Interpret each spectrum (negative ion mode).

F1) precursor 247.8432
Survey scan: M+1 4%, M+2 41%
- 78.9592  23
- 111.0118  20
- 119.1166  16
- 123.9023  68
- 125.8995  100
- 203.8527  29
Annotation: Likely inorganic or metal-containing ion. Eluted at 603 s. CE 77.

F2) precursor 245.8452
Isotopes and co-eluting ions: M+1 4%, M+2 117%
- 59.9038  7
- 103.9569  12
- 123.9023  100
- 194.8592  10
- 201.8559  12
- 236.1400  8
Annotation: Likely inorganic or metal-containing ion. Eluted at 599 s. CE 77.

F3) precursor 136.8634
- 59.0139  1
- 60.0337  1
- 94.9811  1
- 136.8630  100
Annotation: Likely inorganic or metal-containing ion. A better scan would help confirm this. Eluted at 604 s. CE 77.

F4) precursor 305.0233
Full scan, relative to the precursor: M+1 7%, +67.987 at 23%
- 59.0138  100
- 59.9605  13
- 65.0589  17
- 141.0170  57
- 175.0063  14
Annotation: Probably not a sample metabolite as such: salt cluster ion, C8H12O8Na3-. A better scan would help confirm this. Eluted at 601 s. CE 77.

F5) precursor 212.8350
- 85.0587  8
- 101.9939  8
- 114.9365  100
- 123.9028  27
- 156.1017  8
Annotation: Likely inorganic or metal-containing ion. Eluted at 598 s. CE 77.

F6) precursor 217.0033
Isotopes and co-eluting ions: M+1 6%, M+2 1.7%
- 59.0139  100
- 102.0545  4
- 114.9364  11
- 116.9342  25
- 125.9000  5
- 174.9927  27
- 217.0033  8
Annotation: Precursor loses C2H2O to 174.9927. Tentative formulas, best first: C4H11O6P2- 0.17; C5H5N4O4S- 0.12. Eluted at 598 s. CE 77.

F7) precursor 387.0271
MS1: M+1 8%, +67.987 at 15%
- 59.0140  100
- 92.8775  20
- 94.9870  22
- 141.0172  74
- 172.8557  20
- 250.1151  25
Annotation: Probably not a sample metabolite as such: salt cluster ion, C10H15O10Na4-. A better scan would help confirm this. Eluted at 598 s. CE 77.

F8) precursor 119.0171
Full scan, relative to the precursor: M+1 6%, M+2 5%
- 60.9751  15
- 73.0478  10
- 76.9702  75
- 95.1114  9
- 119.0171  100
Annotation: Best ion formula, uncertain: C4H7O2S-. A better scan would help confirm this. Eluted at 601 s. CE 77.
Peak formulas, by exact mass: 60.9751 CHOS- loss of C3H6O | 76.9702 CHO2S- loss of C3H6 | 119.0171 C4H7O2S- precursor

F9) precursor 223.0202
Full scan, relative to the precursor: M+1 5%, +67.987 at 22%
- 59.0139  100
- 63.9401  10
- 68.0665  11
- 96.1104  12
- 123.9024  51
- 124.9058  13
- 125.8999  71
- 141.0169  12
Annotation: Probably not a sample metabolite as such: salt cluster ion, C6H9O6Na2-. Eluted at 603 s. CE 77.

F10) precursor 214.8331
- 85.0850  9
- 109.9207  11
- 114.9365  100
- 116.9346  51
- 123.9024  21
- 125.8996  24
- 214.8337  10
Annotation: Likely inorganic or metal-containing ion. Eluted at 599 s. CE 77.

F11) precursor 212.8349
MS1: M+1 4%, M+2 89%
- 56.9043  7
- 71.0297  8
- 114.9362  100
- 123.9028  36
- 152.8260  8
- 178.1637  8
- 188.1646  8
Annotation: Likely inorganic or metal-containing ion. Eluted at 601 s. CE 77.

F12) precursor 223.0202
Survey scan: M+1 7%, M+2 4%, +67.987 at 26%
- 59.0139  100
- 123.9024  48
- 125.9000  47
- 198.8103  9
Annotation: Probably not a sample metabolite as such: salt cluster ion, C6H9O6Na2-. Eluted at 599 s. CE 77.

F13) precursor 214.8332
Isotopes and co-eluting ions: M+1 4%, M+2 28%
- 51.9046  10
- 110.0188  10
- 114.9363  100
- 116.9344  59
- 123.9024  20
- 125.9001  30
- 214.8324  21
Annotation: Likely inorganic or metal-containing ion. Eluted at 603 s. CE 77.

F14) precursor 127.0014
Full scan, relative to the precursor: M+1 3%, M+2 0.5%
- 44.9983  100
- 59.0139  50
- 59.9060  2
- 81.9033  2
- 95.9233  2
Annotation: Probably not a sample metabolite as such: salt cluster ion, C3H4O4Na-. A better scan would help confirm this. Eluted at 603 s. CE 77.

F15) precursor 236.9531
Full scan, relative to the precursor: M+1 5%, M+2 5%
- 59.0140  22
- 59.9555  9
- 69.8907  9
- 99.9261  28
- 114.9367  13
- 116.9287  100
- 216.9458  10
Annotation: Likely inorganic or metal-containing ion. A better scan would help confirm this. Eluted at 602 s. CE 77.

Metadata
MS platform: Thermo Orbitrap Exploris 240
Run type: pooled QC
Sample metadata: material: Bacterial cells
Title: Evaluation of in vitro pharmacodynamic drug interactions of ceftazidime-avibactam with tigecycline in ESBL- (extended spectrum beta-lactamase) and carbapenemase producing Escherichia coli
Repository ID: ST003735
